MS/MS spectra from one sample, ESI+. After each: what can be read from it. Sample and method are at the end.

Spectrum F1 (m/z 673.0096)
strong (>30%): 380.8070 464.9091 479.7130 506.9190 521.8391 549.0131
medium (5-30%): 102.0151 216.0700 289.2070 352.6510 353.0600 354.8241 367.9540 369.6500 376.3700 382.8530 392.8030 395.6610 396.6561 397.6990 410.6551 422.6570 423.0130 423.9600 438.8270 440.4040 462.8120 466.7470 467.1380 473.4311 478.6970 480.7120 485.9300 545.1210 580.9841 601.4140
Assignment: Reads as inorganic or metal-containing ion. Estimated probability 0.65. RT 2797 s.

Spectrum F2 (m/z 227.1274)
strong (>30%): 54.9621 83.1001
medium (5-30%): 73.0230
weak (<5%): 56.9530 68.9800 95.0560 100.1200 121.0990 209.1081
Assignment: Ion formula probably C12H19O4+. This scan alone may not settle the call. Some main peaks are unassigned, so the spectrum may be mixed. RT 2798 s.

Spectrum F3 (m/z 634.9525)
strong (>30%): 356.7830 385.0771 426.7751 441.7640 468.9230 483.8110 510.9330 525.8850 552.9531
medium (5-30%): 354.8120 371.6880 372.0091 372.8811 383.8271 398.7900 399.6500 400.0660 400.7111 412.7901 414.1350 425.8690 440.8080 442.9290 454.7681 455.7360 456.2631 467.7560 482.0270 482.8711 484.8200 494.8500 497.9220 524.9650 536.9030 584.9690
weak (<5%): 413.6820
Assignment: Reads as inorganic or metal-containing ion. Estimated probability 0.65. RT 2798 s.

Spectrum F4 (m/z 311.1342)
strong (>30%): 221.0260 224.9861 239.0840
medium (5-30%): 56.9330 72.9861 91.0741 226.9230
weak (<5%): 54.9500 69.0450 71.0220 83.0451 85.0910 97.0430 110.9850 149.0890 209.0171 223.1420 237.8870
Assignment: Reads as siloxane background ion. This scan alone may not settle the call. Estimated probability 0.93. RT 2798 s.

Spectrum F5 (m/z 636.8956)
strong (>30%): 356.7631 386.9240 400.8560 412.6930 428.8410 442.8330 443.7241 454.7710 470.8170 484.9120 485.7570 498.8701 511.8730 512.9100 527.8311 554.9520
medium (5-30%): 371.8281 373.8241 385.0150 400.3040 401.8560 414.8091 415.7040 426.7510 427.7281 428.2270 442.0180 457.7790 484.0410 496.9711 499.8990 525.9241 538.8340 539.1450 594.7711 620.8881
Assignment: Reads as inorganic or metal-containing ion. Estimated probability 0.65. RT 2798 s.

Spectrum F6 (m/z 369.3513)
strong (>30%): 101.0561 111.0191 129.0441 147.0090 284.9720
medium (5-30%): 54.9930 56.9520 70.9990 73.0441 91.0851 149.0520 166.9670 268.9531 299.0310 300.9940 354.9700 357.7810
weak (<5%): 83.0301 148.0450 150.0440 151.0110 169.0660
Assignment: Ion formula probably C27H45+. Possibly formed in the source. Some main peaks are unassigned, so the spectrum may be mixed. RT 2798 s.

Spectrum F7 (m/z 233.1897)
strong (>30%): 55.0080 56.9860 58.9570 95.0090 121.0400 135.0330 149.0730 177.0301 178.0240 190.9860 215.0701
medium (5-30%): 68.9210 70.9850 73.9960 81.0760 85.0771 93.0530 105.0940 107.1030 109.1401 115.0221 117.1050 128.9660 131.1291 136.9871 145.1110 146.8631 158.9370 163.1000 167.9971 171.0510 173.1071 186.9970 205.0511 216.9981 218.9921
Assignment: No annotation. RT 2799 s.

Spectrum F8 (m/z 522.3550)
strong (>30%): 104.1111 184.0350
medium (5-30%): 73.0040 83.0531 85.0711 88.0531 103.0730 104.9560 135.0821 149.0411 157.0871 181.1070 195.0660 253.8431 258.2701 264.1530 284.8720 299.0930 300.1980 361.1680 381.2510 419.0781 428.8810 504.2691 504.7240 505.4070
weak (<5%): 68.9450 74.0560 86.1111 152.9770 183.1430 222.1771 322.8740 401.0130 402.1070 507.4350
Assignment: Ion formula probably C26H53NO7P+. RT 2799 s.

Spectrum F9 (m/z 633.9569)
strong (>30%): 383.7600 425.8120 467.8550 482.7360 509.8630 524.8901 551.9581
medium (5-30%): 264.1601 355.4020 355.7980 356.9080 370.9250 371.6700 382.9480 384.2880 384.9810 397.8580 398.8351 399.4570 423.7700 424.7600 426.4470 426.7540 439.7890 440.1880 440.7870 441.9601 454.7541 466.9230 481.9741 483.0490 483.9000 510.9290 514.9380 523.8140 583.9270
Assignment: Reads as inorganic or metal-containing ion. Estimated probability 0.65. RT 2799 s.

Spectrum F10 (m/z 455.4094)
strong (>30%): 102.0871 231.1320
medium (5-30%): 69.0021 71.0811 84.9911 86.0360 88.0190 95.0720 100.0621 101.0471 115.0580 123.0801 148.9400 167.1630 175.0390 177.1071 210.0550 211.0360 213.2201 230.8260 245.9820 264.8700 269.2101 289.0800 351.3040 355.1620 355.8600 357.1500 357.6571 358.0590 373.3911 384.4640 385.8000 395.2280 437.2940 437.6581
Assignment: Ion formula probably C28H55O4+. Some main peaks are unassigned, so the spectrum may be mixed. RT 2800 s.

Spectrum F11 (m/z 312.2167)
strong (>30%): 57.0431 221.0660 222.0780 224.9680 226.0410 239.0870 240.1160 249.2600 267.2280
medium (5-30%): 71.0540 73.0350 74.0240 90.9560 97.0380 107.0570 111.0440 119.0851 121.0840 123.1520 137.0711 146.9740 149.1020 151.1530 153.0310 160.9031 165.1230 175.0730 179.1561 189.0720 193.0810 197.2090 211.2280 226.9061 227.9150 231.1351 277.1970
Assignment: Ion formula probably C17H30NO4+. Some main peaks are unassigned, so the spectrum may be mixed. RT 2800 s.

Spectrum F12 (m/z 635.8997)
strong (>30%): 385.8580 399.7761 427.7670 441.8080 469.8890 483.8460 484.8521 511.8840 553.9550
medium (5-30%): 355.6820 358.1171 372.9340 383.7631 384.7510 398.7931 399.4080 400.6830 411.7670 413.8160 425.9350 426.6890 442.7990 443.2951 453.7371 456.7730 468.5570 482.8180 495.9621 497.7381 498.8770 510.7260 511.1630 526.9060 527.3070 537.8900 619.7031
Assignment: Reads as inorganic or metal-containing ion. Estimated probability 0.65. RT 2800 s.

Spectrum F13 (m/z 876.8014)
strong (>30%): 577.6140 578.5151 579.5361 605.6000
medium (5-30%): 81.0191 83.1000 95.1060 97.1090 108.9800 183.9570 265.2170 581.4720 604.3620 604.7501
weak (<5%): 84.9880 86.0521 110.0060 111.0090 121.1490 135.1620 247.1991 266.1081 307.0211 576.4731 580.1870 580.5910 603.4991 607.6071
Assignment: Ion formula probably C55H106NO6+. RT 2800 s.

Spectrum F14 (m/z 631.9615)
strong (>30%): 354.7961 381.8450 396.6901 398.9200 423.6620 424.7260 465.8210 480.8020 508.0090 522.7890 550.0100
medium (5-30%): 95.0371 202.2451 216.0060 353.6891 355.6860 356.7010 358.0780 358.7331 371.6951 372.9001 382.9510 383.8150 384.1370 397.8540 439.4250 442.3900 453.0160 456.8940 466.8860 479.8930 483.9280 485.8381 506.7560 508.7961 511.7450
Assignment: Reads as inorganic or metal-containing ion. Estimated probability 0.65. RT 2800 s.

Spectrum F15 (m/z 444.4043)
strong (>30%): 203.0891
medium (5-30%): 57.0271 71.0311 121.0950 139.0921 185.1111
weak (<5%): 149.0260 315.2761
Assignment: Ion formula C26H54NO4+; adduct and structure open. This scan alone may not settle the call. Some main peaks are unassigned, so the spectrum may be mixed. RT 2801 s.

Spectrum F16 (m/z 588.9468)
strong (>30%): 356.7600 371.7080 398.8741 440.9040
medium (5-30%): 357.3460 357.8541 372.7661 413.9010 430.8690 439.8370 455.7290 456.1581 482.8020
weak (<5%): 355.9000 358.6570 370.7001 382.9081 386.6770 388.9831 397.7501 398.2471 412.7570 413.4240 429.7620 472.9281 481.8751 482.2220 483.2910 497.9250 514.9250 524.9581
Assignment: Reads as inorganic or metal-containing ion. Estimated probability 0.65. RT 2801 s.

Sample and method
Source: Homo sapiens
Mass spectrometer: Orbitrap Eclipse
Preparation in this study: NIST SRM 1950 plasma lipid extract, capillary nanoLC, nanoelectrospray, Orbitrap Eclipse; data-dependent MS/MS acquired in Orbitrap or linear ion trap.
Method: MS/MS in quadrupole linear ion trap
Material: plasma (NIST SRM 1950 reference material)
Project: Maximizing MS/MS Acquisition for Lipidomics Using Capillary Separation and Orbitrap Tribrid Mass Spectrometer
Tags: lipidomics, nanoLC, tribrid instrument
